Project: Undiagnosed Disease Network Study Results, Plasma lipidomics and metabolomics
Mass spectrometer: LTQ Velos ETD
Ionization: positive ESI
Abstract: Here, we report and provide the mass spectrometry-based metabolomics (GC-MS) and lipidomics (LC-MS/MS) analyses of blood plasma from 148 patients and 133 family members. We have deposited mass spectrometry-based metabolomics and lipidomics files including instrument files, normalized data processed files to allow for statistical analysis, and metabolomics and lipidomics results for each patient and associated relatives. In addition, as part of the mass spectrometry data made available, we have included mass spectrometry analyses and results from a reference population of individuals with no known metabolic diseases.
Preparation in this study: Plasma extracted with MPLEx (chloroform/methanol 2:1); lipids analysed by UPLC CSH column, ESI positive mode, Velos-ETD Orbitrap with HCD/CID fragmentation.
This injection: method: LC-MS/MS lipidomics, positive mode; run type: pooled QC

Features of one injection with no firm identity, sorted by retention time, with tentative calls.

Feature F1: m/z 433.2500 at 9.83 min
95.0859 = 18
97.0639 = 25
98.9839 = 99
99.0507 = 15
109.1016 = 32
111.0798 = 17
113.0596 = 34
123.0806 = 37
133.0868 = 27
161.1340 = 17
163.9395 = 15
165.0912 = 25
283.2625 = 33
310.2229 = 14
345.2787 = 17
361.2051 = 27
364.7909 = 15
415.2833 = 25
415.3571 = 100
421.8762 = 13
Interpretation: Low-mass fragments fit 133.0868 C6H13O3+, 123.0806 C8H11O+, 109.1016 C8H13+, 95.0859 C7H11+.

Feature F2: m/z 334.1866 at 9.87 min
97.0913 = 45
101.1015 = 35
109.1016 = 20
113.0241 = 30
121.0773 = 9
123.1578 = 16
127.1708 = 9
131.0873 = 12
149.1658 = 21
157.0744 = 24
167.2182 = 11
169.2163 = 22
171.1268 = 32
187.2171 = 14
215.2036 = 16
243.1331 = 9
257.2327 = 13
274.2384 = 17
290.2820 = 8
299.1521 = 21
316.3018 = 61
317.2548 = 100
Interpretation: Low-mass fragments fit 113.0241 C5H5O3+, 109.1016 C8H13+.

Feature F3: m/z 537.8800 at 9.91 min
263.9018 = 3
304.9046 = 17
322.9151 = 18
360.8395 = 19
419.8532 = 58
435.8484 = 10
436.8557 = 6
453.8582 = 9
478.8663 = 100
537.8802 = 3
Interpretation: Likely inorganic or metal-containing ion.
